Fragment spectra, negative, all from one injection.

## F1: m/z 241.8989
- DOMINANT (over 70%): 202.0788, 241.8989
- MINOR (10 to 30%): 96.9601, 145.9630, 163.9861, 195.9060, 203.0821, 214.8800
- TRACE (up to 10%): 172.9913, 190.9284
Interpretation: Likely inorganic or metal-containing ion. This scan alone may not settle the call.

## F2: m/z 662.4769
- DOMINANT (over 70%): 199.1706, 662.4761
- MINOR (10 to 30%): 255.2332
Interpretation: C35H69NO8P-; most likely C35H70NO8P as [M-H]-. No structure assigned.
Peak assignments: 199.1706: C12H23O2- | 255.2332: C16H31O2- | 662.4761: precursor

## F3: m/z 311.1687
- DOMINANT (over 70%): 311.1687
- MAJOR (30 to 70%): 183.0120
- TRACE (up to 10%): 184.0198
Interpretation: Tentatively 4-undecan-3-ylbenzenesulfonic acid, CCCCCCCCC(CC)c1ccc(S(=O)(=O)O)cc1 or a related isomer (C17H28O3S, [M-H]-). Likely class: Benzene and substituted derivatives.
Candidates for C17H28O3S [M-H]-, with the chance of each: 4-undecan-3-ylbenzenesulfonic acid, CCCCCCCCC(CC)c1ccc(S(=O)(=O)O)cc1, p=15% | 4-undecan-2-ylbenzenesulfonic acid, CCCCCCCCCC(C)c1ccc(S(=O)(=O)O)cc1, p=8% | C11-LAS, CCCCCCC(CCCC)c1ccc(S(=O)(=O)O)cc1, p=3% | not listed, p=74%
Peak assignments: 183.0120: C8H7O3S- (loss of C9H20) | 184.0198: C8H8O3S-• | 311.1687: precursor

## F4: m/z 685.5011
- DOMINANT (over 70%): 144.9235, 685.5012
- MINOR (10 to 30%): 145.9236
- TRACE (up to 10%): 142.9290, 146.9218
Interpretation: Likely inorganic or metal-containing ion.

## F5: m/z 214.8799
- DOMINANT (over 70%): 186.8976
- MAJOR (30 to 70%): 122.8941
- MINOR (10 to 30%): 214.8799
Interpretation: Likely inorganic or metal-containing ion. This scan alone may not settle the call.

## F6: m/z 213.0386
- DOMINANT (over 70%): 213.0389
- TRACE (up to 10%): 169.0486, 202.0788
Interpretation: Tentative composition C12H6NO3-. What was isolated is the M+1 isotope of that ion.

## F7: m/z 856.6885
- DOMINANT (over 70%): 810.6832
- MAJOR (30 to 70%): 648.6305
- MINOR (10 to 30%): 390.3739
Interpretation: Composition C49H94NO10-; not identified further.
Peak assignments: 390.3739: C26H48NO- | 648.6305: C42H82NO3- | 810.6832: C48H92NO8- (loss of CH2O2)

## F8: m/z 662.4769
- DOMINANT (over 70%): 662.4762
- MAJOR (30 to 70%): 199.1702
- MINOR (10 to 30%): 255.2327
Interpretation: C35H69NO8P-; most likely C35H70NO8P as [M-H]-. No structure assigned.
Peak assignments: 199.1702: C12H23O2- | 255.2327: C16H31O2- | 662.4762: precursor

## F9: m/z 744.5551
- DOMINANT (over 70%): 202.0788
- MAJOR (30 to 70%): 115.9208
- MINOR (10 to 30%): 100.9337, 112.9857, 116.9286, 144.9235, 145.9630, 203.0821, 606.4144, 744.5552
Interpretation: Composition C41H79NO8P-; not identified further. This scan alone may not settle the call.

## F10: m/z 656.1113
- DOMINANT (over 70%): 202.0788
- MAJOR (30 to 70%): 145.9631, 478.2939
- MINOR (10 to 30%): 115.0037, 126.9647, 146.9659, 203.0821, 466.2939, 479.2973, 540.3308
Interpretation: No formula scored well. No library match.

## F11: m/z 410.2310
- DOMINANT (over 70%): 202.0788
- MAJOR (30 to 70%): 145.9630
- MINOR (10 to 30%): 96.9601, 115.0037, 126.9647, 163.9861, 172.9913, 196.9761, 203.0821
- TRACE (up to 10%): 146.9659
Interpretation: No formula scored well. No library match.

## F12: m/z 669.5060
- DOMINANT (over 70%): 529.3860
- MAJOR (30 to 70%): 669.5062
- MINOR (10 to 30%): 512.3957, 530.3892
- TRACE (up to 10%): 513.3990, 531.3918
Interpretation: Tentative formulas, best first: C37H69N2O8- (69% of fragment height). Under C37H69N2O8-: peaks explained: 529.3860 C28H53N2O7-, 512.3957 C29H54NO6-. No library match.

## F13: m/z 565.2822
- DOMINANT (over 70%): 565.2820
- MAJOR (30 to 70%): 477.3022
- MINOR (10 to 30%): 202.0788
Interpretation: Tentative composition C34H37N4O4-.
Peak assignments: 477.3022: C32H37N4- (loss of C2O4) | 565.2820: precursor

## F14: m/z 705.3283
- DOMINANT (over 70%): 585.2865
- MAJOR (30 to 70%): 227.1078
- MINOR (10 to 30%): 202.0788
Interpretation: Composition C40H49O11-; not identified further. This scan alone may not settle the call.
Peak assignments: 227.1078: C15H15O2- | 585.2865: C36H41O7- (loss of C4H8O4)

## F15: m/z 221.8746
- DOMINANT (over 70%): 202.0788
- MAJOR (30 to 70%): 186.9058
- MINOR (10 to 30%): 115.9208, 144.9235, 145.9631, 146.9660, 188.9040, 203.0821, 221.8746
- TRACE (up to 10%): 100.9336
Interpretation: Likely inorganic or metal-containing ion.

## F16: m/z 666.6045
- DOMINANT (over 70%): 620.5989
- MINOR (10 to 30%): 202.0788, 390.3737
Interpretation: Composition C41H80NO5-; not identified further.
Peak assignments: 390.3737: C26H48NO- | 620.5989: C40H78NO3- (loss of CH2O2)

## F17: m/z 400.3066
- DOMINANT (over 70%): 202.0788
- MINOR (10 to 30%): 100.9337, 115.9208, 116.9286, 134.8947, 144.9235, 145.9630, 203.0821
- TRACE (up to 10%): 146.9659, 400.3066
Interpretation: No formula scored well. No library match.

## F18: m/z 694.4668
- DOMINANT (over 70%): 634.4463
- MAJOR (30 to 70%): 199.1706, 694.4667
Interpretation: C35H69NO10P-; most likely C34H68NO8P as [M+HCOO]-. No structure assigned.
Peak assignments: 199.1706: C12H23O2- | 634.4463: C33H65NO8P- (loss of C2H4O2) | 694.4667: precursor

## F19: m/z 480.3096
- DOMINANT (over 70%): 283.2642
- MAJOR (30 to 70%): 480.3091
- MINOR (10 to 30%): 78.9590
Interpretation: Likely the lipid LPE 18:0 (C23H48NO7P, [M-H]-).
Peak assignments: 78.9590: O3P- | 283.2642: C18H35O2- (loss of C5H12NO5P) | 480.3091: precursor

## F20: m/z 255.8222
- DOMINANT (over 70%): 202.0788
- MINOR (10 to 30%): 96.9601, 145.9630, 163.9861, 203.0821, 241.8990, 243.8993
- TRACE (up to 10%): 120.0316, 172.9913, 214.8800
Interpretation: Likely inorganic or metal-containing ion. This scan alone may not settle the call.

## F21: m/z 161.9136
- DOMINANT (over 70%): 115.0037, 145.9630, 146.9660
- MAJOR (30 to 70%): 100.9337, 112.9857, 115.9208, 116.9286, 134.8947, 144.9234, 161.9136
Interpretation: Likely inorganic or metal-containing ion.
